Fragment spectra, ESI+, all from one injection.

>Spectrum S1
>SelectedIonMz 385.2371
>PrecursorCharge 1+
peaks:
- 385.2362   1000 "precursor"
- 367.3360   432
- 367.2275   238 "C24H31O3+ (loss of H2O)"
- 350.3064   583
- 349.2905   101
- 121.1010   124 "C9H13+"
- 119.0854   100 "C9H11+"
- 113.0960   110 "C7H13O+"
- 109.1011   382 "C8H13+"
- 107.0854   114 "C8H11+"
- 95.0853   273 "C7H11+"
- 93.0695   140 "C7H9+"
- 81.0699   236 "C6H9+"
- 72.0810   293
Assignment: Ion formula probably C24H33O4+. (p = 0.80). RT = 293 s

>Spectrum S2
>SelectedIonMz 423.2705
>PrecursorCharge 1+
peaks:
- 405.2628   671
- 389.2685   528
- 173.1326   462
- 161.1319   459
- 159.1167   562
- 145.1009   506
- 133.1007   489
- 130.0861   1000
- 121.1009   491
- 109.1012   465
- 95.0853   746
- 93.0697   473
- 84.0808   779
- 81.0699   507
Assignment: By mass alone: 173.1326 C13H17+, 161.1319 C12H17+, 159.1167 C12H15+, 145.1009 C11H13+, 133.1007 C10H13+, 130.0861 C6H12NO2+, 121.1009 C9H13+, 109.1012 C8H13+, 95.0853 C7H11+, 93.0697 C7H9+, 84.0808 C5H10N+, 81.0699 C6H9+. Formula candidates: C19H39N2O8+ (89% of fragment height). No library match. RT = 293 s

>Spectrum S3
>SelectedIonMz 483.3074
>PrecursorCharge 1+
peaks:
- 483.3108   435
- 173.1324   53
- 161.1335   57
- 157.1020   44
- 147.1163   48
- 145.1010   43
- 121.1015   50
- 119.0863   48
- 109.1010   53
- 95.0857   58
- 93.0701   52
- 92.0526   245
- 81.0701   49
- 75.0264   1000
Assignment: Ion formula probably C30H43O5+. A better scan would help confirm this. Much of the strong signal is not assigned to this ion. RT = 292 s

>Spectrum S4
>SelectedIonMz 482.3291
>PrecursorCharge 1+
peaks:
- 428.2956   42
- 337.2537   31
- 319.2414   32
- 241.1560   32
- 203.0522   30
- 161.1328   29
- 159.1169   51 "C12H15+"
- 135.1169   38
- 109.1011   46 "C8H13+"
- 95.0852   42 "C7H11+"
- 92.0528   298 "C3H10NS+"
- 86.0966   29
- 81.0700   33
- 75.0265   1000 "C3H7S+"
Assignment: [M+H]+ of C27H47NO4S; a weak lead is CSCCNC(=O)CCC(C)C1CCC2C3C(O)C(O)C4CC(O)CCC4(C)C3CCC12C or something close to it. (p = 0.51). RT = 292 s.
Chance of each structure for C27H47NO4S [M+H]+: CSCCNC(=O)CCC(C)C1CCC2C3C(O)C(O)C4CC(O)CCC4(C)C3CCC12C 41% | CSCCNC(=O)CCC(C)C1CCC2C3C(O)CC4CC(O)CCC4(C)C3CC(O)C12C 23% | other 36%

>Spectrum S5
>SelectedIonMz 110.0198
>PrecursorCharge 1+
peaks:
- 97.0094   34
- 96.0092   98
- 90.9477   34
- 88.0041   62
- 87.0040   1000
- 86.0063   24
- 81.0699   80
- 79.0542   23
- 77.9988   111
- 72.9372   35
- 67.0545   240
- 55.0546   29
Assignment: No formula scored well. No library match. RT = 293 s

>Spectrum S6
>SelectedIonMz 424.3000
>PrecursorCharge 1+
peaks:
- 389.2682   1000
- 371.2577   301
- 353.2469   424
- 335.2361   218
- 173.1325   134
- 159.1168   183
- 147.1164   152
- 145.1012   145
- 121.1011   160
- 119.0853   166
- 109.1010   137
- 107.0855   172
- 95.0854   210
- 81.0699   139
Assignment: By mass alone: 173.1325 C13H17+, 159.1168 C12H15+, 147.1164 C11H15+, 145.1012 C11H13+, 121.1011 C9H13+, 119.0853 C9H11+, 109.1010 C8H13+, 107.0855 C8H11+, 95.0854 C7H11+, 81.0699 C6H9+. No formula scored well. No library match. RT = 294 s

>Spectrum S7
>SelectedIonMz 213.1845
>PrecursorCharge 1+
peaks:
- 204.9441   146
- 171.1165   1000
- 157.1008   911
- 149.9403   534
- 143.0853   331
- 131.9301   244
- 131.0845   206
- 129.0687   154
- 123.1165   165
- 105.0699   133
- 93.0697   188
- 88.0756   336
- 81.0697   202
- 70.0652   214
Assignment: By mass alone: 123.1165 C9H15+, 81.0697 C6H9+. No formula scored well. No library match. RT = 294 s

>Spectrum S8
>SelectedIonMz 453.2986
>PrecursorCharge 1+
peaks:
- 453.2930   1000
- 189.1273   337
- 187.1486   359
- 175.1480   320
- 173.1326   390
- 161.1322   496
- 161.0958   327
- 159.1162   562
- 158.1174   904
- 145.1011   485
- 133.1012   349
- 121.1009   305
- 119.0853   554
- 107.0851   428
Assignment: By mass alone: 173.1326 C13H17+, 161.1322 C12H17+, 159.1162 C12H15+, 158.1174 C8H16NO2+, 145.1011 C11H13+, 133.1012 C10H13+, 121.1009 C9H13+, 119.0853 C9H11+, 107.0851 C8H11+. No formula scored well. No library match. RT = 293 s

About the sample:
Source: Mus musculus
Mass spectrometer: Q Exactive
Study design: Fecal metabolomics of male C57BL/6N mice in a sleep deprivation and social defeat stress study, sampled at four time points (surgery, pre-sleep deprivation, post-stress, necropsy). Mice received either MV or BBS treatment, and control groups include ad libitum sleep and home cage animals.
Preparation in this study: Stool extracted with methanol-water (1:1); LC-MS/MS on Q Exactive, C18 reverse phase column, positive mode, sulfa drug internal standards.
Strain: C57BL/6N
Latitude and longitude as deposited: 42.06 N, 87.67 W
Extract: methanol-water (1:1)
Time: pre sleep deprivation
Treatment: BBS (control)
Sleep: ad libitum
Material: stool
Method: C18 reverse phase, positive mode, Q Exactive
Study: ONR Primary - Stool
Accession: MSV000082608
